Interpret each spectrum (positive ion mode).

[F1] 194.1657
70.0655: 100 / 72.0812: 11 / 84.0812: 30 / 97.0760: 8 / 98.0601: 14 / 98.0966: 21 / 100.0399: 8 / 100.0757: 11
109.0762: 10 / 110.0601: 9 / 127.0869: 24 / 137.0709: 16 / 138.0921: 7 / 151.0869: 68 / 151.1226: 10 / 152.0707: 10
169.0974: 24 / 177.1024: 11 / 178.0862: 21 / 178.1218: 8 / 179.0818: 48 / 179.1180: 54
By mass alone: 109.0762 C6H9N2+, 98.0966 C6H12N+, 97.0760 C5H9N2+, 84.0812 C5H10N+, 72.0812 C4H10N+, 70.0655 C4H8N+. Often a marker: 84.0812 (lysine or pipecolate immonium), 70.0655 (proline immonium); isomers are possible. Retention time: 0.6 min.

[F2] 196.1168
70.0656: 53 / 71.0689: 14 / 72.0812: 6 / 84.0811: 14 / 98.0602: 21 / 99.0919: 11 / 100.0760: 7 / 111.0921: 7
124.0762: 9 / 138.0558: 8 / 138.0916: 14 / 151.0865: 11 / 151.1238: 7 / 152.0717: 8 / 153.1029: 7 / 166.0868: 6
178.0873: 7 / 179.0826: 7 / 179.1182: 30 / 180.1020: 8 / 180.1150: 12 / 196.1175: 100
Ion formula probably C10H15N2O2+. What was isolated is the M+1 isotope of that ion. Retention time: 0.9 min.

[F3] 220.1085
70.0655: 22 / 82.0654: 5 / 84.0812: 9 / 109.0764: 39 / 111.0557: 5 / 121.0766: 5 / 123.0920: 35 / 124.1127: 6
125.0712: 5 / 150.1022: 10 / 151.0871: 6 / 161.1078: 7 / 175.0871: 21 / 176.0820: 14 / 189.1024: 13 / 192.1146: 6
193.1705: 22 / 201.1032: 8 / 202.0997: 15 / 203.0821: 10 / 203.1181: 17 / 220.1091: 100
Ion C11H14N3O2+, likely [M+H]+ of C11H13N3O2; structure open. Retention time: 1.1 min.
Peaks:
70.0655 = C4H8N+
82.0654 = C5H8N+
84.0812 = C5H10N+
109.0764 = C6H9N2+
111.0557 = C5H7N2O+
121.0766 = C7H9N2+
123.0920 = C7H11N2+
124.1127 = C8H14N+
125.0712 = C6H9N2O+
150.1022 = C8H12N3+
151.0871 = C8H11N2O+
161.1078 = C10H13N2+
175.0871 = C10H11N2O+
176.0820 = C9H10N3O+
192.1146 = C10H14N3O+
203.0821 = C11H11N2O2+
220.1091 = C11H14N3O2+ (precursor)

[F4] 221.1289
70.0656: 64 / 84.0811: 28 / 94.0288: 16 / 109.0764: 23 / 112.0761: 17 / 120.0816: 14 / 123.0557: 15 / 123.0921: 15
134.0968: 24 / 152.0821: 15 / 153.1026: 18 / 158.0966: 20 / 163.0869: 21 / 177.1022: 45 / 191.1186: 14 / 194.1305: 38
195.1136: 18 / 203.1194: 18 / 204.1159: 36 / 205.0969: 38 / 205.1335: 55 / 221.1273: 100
Candidate ion formulas, none certain: C12H17N2O2+ (70% of fragment height). Under C12H17N2O2+: fragments: 205.0969 C11H13N2O2+, 203.1194 C12H15N2O+, 195.1136 C10H15N2O2+, 191.1186 C11H15N2O+, 177.1022 C10H13N2O+, 163.0869 C9H11N2O+, 158.0966 C11H12N+, 153.1026 C8H13N2O+, 134.0968 C9H12N+, 123.0921 C7H11N2+, 123.0557 C6H7N2O+, 120.0816 C8H10N+, 112.0761 C6H10NO+, 109.0764 C6H9N2+, 94.0288 C5H4NO+, 84.0811 C5H10N+, 70.0656 C4H8N+. Losses from the precursor: H2O to 203.1194, CH2O to 191.1186. Retention time: 1.2 min.

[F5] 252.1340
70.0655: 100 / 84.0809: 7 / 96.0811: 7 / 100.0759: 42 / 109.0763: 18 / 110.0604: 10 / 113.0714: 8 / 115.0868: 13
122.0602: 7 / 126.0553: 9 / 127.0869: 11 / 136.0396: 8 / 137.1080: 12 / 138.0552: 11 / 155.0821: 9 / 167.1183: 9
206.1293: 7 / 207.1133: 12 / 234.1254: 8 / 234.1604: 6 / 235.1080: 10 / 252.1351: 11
Ion C12H18N3O3+, likely [M+H]+ of C12H17N3O3; structure open. This scan alone may not settle the call. Retention time: 1.7 min.
Peaks:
70.0655 = C4H8N+
84.0809 = C5H10N+
96.0811 = C6H10N+
100.0759 = C5H10NO+
109.0763 = C6H9N2+
110.0604 = C6H8NO+
113.0714 = C5H9N2O+
115.0868 = C5H11N2O+
122.0602 = C7H8NO+
126.0553 = C6H8NO2+
127.0869 = C6H11N2O+
136.0396 = C7H6NO2+
137.1080 = C8H13N2+
138.0552 = C7H8NO2+
155.0821 = C7H11N2O2+
167.1183 = C9H15N2O+
206.1293 = C11H16N3O+
207.1133 = C11H15N2O2+
235.1080 = C12H15N2O3+
252.1351 = C12H18N3O3+ (precursor)

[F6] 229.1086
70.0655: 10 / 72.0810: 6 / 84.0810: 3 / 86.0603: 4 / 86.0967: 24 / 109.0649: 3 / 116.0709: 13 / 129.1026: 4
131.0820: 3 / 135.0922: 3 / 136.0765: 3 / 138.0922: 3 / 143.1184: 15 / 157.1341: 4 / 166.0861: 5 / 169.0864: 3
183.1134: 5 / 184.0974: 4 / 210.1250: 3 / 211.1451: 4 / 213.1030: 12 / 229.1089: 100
By mass alone: 169.0864 C9H13O3+, 138.0922 C8H12NO+, 136.0765 C8H10NO+, 135.0922 C8H11N2+, 129.1026 C6H13N2O+, 109.0649 C7H9O+, 86.0967 C5H12N+, 86.0603 C4H8NO+, 84.0810 C5H10N+, 72.0810 C4H10N+, 70.0655 C4H8N+. Often a marker: 86.0967 (leucine or isoleucine immonium), 70.0655 (proline immonium); isomers are possible. Retention time: 1.8 min.

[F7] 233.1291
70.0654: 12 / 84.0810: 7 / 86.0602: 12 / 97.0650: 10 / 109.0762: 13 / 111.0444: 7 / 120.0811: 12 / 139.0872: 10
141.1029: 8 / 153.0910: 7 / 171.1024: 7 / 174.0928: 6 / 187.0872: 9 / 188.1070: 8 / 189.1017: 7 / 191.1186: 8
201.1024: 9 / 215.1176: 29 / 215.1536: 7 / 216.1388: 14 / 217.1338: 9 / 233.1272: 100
Losses from the precursor: CH4O to 201.1024, C2H2O to 191.1186, CH3NO to 188.1070, C2H6O to 187.0872. By mass alone: 141.1029 C7H13N2O+, 139.0872 C7H11N2O+, 120.0811 C8H10N+, 111.0444 C6H7O2+, 109.0762 C6H9N2+, 97.0650 C6H9O+, 86.0602 C4H8NO+, 84.0810 C5H10N+, 70.0654 C4H8N+. Often a marker: 120.0811 (phenylalanine immonium), 84.0810 (lysine or pipecolate immonium), 70.0654 (proline immonium); isomers are possible. Retention time: 2.3 min.

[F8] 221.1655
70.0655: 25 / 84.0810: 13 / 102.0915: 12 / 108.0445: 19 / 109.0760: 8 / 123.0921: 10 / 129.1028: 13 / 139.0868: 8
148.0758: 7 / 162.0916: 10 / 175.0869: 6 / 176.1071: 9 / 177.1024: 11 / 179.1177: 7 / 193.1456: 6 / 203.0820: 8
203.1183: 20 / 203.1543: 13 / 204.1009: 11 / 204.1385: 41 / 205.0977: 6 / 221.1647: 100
Ion formula probably C13H21N2O+. Retention time: 2.4 min.
Peaks:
70.0655 = C4H8N+
84.0810 = C5H10N+
102.0915 = C5H12NO+
108.0445 = C6H6NO+
109.0760 = C6H9N2+
123.0921 = C7H11N2+
129.1028 = C6H13N2O+
139.0868 = C7H11N2O+
148.0758 = C9H10NO+
162.0916 = C10H12NO+
176.1071 = C11H14NO+
177.1024 = C10H13N2O+
179.1177 = C10H15N2O+
193.1456 = C12H19NO+•
203.1543 = C13H19N2+
204.1385 = C13H18NO+
221.1647 = C13H21N2O+ (precursor)

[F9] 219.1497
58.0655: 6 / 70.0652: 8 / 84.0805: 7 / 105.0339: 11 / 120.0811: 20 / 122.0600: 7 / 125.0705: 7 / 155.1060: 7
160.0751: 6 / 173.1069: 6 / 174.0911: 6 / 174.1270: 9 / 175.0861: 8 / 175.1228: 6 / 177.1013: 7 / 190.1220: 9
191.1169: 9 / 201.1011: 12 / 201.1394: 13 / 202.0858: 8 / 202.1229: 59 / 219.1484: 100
Ion C13H19N2O+, likely [M+H]+ of C13H18N2O; structure open. Retention time: 2.5 min.
Peaks:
58.0655 = C3H8N+
70.0652 = C4H8N+
84.0805 = C5H10N+
105.0339 = C7H5O+
120.0811 = C8H10N+
122.0600 = C7H8NO+
125.0705 = C6H9N2O+
160.0751 = C10H10NO+
173.1069 = C11H13N2+
174.0911 = C11H12NO+
175.0861 = C10H11N2O+
175.1228 = C11H15N2+
201.1394 = C13H17N2+
202.1229 = C13H16NO+
219.1484 = C13H19N2O+ (precursor)

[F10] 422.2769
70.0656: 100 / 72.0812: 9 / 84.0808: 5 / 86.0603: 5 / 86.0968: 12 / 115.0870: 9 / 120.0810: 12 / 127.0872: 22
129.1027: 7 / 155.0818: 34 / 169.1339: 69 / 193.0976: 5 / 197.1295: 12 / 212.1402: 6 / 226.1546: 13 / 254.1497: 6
Ion formula probably C21H36N5O4+. Retention time: 2.6 min.
Peaks:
70.0656 = C4H8N+
72.0812 = C4H10N+
84.0808 = C5H10N+
86.0603 = C4H8NO+
86.0968 = C5H12N+
115.0870 = C5H11N2O+
120.0810 = C8H10N+
127.0872 = C6H11N2O+
129.1027 = C6H13N2O+
155.0818 = C7H11N2O2+
169.1339 = C9H17N2O+
193.0976 = C10H13N2O2+
197.1295 = C10H17N2O2+
212.1402 = C10H18N3O2+
254.1497 = C12H20N3O3+

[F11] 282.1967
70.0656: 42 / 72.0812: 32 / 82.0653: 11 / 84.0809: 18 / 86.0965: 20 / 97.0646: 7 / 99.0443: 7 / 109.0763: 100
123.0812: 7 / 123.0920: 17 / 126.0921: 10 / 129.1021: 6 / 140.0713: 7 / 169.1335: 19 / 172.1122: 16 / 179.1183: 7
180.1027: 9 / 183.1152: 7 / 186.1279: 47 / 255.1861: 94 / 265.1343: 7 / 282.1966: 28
Ion formula probably C18H24N3+. Retention time: 3.1 min.
Peaks:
70.0656 = C4H8N+
72.0812 = C4H10N+
82.0653 = C5H8N+
84.0809 = C5H10N+
86.0965 = C5H12N+
109.0763 = C6H9N2+
123.0920 = C7H11N2+
172.1122 = C12H14N+
186.1279 = C13H16N+
255.1861 = C17H23N2+
282.1966 = C18H24N3+ (precursor)

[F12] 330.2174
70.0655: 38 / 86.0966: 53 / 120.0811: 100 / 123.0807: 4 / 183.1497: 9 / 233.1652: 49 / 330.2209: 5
Candidate ion formulas, none certain: C19H28N3O2+ (81% of fragment height). By mass alone: 120.0811 C8H10N+, 86.0966 C5H12N+, 70.0655 C4H8N+. Often a marker: 120.0811 (phenylalanine immonium), 86.0966 (leucine or isoleucine immonium), 70.0655 (proline immonium); isomers are possible. Retention time: 3.1 min.

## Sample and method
Organism or sample type: Homo sapiens
Mass spectrometer: Q Exactive
Study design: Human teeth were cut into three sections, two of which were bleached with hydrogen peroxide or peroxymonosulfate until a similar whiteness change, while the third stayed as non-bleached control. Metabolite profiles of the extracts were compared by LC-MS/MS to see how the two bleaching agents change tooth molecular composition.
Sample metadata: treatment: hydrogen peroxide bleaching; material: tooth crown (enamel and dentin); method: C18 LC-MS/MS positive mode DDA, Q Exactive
Dataset: phase 3 300 human teeth samples
Accession: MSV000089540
